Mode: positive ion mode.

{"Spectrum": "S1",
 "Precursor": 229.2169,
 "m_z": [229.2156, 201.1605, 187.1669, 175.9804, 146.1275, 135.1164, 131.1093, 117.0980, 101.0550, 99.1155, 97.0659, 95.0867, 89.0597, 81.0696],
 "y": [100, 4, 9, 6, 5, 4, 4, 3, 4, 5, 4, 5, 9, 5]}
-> C14H29O2+; most likely C14H28O2 as [M+H]+. No structure assigned. RT = 365 s

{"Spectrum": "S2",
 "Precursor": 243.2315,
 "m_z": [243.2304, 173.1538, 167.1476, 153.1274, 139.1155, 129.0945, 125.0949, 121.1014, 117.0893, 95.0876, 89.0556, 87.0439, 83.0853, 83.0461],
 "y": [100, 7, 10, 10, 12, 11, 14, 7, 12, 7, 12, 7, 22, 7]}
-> C15H31O2+; most likely C15H30O2 as [M+H]+. No structure assigned. RT = 381 s

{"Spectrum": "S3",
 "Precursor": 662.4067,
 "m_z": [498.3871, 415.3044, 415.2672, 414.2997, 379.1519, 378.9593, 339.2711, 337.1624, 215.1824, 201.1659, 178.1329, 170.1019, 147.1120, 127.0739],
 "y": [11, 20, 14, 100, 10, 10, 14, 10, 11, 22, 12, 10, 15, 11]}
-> Tentative composition C37H60NO7S+. Confidence 0.57. RT = 360 s.
Peak formulas, by exact mass: 127.0739 C7H11O2+ | 201.1659 C12H25S+ | 215.1824 C13H27S+ | 339.2711 C21H39OS+

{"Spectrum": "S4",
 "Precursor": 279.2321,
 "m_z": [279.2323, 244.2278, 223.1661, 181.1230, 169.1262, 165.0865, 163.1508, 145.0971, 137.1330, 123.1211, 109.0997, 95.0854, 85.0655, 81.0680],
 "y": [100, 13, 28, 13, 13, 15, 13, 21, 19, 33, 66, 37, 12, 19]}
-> Tentative composition C18H31O2+. This scan alone may not settle the call. Some main peaks are unassigned, so the spectrum may be mixed. RT = 364 s

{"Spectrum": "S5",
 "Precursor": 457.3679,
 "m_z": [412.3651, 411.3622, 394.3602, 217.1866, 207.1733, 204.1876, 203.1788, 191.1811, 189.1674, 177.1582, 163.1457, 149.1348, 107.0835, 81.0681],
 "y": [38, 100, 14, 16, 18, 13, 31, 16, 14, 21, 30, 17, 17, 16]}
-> Composition C30H49O3+; not identified further. Some main peaks are unassigned, so the spectrum may be mixed. RT = 376 s

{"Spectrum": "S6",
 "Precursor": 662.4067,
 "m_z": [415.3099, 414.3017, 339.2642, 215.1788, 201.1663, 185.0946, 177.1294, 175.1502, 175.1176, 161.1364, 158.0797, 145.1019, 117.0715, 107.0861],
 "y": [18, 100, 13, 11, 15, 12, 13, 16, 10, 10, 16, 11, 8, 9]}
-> Tentative composition C37H60NO7S+. Confidence 0.55. RT = 358 s.
Peak formulas, by exact mass: 107.0861 C8H11+ | 158.0797 C7H12NO3+ | 175.1502 C10H23S+ | 177.1294 C9H21OS+ | 185.0946 C13H13O+ | 201.1663 C12H25S+ | 215.1788 C16H23+ | 414.3017 C23H44NO3S+

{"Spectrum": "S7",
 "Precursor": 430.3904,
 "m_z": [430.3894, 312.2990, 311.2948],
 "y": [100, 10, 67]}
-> Tentatively bis(2-hydroxyethyl)-methyl-(2-octadecanoyloxyethyl)azanium, CCCCCCCCCCCCCCCCCC(=O)OCC[N+](C)(CCO)CCO or a related isomer (C25H52NO4, [M]+). Confidence 0.62. RT = 359 s.
Ranked candidates: bis(2-hydroxyethyl)-methyl-(2-octadecanoyloxyethyl)azanium, CCCCCCCCCCCCCCCCCC(=O)OCC[N+](C)(CCO)CCO as [M]+, p=0.62 | 2-(2-prop-2-enoxyethoxy)ethyl octadecanoate, C=CCOCCOCCOC(=O)CCCCCCCCCCCCCCCCC as [M+NH4]+, p=0.04 | 2-[2-[2-(methylamino)ethoxy]ethoxy]ethyl octadecanoate, CCCCCCCCCCCCCCCCCC(=O)OCCOCCOCCNC as [M+H]+, p=0.03 | not listed, p=0.31
Peak formulas, by exact mass: 311.2948 C20H39O2+ | 430.3894 C25H52NO4+ (precursor)

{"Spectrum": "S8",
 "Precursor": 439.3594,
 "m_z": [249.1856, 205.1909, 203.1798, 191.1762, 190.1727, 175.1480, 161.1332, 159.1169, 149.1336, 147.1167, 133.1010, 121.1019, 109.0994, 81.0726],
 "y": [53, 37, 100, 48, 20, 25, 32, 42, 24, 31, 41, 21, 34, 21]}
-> Composition C30H47O2+; not identified further. This scan alone may not settle the call. RT = 374 s

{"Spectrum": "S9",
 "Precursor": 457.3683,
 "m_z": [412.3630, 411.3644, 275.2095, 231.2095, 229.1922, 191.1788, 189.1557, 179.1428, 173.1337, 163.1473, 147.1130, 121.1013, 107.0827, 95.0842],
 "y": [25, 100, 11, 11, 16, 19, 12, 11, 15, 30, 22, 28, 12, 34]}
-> Composition C30H49O3+; not identified further. RT = 375 s

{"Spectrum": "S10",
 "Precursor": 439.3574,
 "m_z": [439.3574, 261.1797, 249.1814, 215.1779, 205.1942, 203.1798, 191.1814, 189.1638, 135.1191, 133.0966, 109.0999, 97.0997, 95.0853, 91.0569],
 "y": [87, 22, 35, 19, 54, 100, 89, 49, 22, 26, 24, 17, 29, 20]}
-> Composition C30H47O2+; not identified further. RT = 379 s

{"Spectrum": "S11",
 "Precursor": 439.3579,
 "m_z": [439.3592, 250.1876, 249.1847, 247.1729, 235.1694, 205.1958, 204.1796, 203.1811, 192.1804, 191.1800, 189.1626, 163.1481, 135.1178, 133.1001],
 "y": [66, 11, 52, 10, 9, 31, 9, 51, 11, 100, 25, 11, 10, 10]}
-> Fragments with one fitting formula: 163.1481 C12H19+, 133.1001 C10H13+. Formula: undetermined. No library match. RT = 376 s

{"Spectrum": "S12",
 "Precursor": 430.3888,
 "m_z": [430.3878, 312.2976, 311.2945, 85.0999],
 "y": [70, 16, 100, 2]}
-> Tentatively bis(2-hydroxyethyl)-methyl-(2-octadecanoyloxyethyl)azanium, CCCCCCCCCCCCCCCCCC(=O)OCC[N+](C)(CCO)CCO or a related isomer (C25H52NO4, [M]+). Confidence 0.60. RT = 361 s.
Ranked candidates: bis(2-hydroxyethyl)-methyl-(2-octadecanoyloxyethyl)azanium, CCCCCCCCCCCCCCCCCC(=O)OCC[N+](C)(CCO)CCO as [M]+, p=0.60 | 2-(2-prop-2-enoxyethoxy)ethyl octadecanoate, C=CCOCCOCCOC(=O)CCCCCCCCCCCCCCCCC as [M+NH4]+, p=0.04 | 2-[2-[2-(methylamino)ethoxy]ethoxy]ethyl octadecanoate, CCCCCCCCCCCCCCCCCC(=O)OCCOCCOCCNC as [M+H]+, p=0.03 | not listed, p=0.33
Peak formulas, by exact mass: 311.2945 C20H39O2+

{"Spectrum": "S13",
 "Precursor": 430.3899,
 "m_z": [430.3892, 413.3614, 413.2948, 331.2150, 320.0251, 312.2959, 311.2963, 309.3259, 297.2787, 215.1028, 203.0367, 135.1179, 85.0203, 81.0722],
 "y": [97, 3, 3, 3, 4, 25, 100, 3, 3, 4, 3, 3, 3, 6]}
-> Composition C25H52NO4+; not identified further. This scan alone may not settle the call. RT = 362 s

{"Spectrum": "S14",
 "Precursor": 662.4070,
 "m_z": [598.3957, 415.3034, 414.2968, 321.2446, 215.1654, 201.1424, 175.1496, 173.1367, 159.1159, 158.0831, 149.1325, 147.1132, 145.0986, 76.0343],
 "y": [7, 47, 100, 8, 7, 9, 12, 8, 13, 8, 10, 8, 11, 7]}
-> Tentative composition C37H60NO7S+. Confidence 0.57. RT = 364 s.
Peak formulas, by exact mass: 149.1325 C11H17+ | 159.1159 C12H15+ | 321.2446 C17H37O3S+ | 414.2968 C26H40NO3+

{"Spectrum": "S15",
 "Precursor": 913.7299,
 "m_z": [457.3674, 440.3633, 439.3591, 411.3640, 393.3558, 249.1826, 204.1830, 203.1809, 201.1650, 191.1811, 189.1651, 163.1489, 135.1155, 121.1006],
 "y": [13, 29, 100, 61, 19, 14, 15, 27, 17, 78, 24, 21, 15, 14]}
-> Tentative composition C60H97O6+. This ion alone may not settle the call. RT = 376 s

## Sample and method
Organism or sample type: Homo sapiens
Instrument: maXis
Sample metadata: method: reverse phase C18, ESI positive, maXis II; material: feces; clinical group: healthy; extract: methanol-water (1:1)
Dataset: twin study
